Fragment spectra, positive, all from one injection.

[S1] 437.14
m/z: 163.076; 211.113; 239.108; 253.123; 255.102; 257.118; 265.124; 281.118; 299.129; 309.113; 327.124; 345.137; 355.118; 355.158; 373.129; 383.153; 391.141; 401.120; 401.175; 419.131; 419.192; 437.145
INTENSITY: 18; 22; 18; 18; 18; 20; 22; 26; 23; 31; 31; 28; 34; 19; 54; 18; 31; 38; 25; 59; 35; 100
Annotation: Reads as calcium adduct ion (CaC16H31NO8S+). It comes off at 224 s.

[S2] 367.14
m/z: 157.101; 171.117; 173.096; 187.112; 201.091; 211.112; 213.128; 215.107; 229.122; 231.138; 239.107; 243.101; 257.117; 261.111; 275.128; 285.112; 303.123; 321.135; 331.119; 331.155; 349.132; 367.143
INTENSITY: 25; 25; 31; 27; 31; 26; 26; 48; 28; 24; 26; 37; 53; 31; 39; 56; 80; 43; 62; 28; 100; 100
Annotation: By mass alone: 171.117 C13H15+. It comes off at 232 s.

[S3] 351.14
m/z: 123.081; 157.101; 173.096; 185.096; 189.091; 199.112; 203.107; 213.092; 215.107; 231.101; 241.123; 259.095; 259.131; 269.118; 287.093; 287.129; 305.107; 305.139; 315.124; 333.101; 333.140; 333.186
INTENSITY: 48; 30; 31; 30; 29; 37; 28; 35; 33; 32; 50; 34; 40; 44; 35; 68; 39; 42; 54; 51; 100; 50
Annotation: By mass alone: 123.081 C8H11O+. It comes off at 218 s.

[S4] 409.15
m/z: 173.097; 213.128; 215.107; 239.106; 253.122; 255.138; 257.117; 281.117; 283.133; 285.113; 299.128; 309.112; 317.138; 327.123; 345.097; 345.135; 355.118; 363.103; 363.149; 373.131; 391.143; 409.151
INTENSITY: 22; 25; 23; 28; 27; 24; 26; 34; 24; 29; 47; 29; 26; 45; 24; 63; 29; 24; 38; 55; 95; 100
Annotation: No annotation. It comes off at 230 s.

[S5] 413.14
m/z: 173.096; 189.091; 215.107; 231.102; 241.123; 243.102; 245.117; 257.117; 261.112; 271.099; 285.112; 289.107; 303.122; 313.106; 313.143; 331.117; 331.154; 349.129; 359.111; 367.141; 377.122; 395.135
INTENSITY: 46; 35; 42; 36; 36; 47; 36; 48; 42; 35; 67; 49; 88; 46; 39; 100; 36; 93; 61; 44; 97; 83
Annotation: Reads as calcium adduct ion (CaC14H31NO8S+). A better scan would help confirm this. It comes off at 229 s.

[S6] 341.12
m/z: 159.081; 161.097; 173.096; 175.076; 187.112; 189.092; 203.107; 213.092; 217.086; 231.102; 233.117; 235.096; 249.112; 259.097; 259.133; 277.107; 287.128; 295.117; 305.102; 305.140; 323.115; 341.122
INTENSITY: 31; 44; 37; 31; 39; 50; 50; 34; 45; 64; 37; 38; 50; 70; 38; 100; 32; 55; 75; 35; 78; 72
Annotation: Reads as calcium adduct ion (CaC14H25N2O3S+). It comes off at 224 s.

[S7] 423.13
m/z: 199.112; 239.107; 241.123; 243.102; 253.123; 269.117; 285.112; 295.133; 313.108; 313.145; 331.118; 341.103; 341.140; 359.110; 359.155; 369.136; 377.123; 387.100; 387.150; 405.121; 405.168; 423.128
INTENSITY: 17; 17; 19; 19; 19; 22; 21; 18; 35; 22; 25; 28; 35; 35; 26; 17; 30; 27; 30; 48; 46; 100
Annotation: Likely metal adduct ion. It comes off at 221 s.

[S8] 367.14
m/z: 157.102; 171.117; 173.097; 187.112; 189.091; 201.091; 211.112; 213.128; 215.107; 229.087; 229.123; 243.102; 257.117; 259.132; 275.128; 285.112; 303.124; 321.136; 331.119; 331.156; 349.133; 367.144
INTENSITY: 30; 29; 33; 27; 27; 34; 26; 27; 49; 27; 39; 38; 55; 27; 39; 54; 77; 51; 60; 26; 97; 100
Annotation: By mass alone: 171.117 C13H15+. It comes off at 225 s.

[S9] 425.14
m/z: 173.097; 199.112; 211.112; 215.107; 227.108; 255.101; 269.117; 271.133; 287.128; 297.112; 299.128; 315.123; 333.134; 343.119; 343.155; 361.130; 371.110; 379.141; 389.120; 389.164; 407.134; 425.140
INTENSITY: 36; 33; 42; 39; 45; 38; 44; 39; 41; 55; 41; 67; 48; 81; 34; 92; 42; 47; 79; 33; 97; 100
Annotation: Reads as calcium adduct ion (CaC15H31NO8S+). It comes off at 228 s.

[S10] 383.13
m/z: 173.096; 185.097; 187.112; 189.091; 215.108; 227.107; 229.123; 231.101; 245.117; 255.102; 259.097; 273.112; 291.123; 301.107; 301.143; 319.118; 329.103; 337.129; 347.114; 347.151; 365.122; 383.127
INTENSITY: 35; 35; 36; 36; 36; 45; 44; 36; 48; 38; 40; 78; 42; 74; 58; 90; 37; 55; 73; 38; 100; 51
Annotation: Reads as calcium adduct ion (CaC18H28O4Cl+). It comes off at 230 s.

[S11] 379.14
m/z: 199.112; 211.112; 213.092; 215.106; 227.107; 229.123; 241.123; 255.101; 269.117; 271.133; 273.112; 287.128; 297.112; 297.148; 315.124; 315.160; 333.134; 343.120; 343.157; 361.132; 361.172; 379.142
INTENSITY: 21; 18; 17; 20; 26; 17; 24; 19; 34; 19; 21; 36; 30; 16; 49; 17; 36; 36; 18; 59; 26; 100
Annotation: Not annotated. It comes off at 233 s.

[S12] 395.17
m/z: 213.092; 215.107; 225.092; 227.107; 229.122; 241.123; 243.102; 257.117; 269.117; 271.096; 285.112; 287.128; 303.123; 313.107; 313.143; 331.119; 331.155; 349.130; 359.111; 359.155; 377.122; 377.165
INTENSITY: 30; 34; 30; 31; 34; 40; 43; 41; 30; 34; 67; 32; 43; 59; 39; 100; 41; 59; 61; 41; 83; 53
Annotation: No confident match or formula. It comes off at 226 s.

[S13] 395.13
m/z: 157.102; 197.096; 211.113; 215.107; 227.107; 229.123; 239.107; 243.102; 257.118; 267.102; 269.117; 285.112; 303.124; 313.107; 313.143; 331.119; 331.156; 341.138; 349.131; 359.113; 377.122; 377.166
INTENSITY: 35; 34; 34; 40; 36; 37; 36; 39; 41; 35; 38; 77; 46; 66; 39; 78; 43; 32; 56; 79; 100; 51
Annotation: No annotation. It comes off at 221 s.

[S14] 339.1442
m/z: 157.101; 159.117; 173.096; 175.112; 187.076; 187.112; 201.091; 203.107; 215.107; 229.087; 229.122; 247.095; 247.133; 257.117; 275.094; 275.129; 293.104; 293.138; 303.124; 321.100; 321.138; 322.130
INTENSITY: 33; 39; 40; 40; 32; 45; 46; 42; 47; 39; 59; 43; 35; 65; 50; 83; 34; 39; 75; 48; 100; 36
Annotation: By mass alone: 159.117 C12H15+. It comes off at 234 s.

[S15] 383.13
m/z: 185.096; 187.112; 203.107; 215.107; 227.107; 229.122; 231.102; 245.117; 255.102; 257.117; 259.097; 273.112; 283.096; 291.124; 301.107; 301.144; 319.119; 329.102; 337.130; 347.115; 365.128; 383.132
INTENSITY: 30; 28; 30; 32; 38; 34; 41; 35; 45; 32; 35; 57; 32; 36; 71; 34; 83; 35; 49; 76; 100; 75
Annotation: Reads as calcium adduct ion (CaC18H28O4Cl+). It comes off at 218 s.

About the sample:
Source given for the study: environmental samples
MS platform: Q Exactive
Extract: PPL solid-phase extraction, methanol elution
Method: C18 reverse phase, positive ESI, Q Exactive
Material: seawater dissolved organic matter
Latitude and longitude as deposited: 34.85 N, 121.50 W
Title: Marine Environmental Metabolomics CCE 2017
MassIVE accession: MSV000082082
